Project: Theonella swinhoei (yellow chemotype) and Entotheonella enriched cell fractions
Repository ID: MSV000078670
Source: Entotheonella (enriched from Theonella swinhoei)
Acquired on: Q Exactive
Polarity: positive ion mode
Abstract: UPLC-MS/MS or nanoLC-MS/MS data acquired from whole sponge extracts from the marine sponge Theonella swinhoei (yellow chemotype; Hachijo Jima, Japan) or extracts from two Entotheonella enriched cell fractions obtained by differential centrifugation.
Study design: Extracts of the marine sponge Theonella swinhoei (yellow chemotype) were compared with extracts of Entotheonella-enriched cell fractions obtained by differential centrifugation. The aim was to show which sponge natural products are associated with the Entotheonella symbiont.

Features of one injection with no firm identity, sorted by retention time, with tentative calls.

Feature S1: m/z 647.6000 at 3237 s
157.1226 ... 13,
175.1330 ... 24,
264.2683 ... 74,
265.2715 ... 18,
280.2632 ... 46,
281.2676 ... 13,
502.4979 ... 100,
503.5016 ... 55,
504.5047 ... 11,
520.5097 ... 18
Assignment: By mass alone: 157.1226 C9H17O2+.

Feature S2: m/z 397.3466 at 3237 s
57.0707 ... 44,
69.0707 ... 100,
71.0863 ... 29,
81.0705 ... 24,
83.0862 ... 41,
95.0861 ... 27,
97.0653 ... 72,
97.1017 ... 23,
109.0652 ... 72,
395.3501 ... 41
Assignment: By mass alone: 109.0652 C7H9O+, 97.1017 C7H13+, 97.0653 C6H9O+, 95.0861 C7H11+, 83.0862 C6H11+, 81.0705 C6H9+, 71.0863 C5H11+, 69.0707 C5H9+.

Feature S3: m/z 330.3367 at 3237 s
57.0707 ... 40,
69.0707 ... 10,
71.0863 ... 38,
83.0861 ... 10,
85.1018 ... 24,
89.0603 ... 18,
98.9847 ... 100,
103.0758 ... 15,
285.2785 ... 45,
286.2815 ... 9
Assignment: By mass alone: 103.0758 C5H11O2+, 89.0603 C4H9O2+, 85.1018 C6H13+, 83.0861 C6H11+, 71.0863 C5H11+, 69.0707 C5H9+.
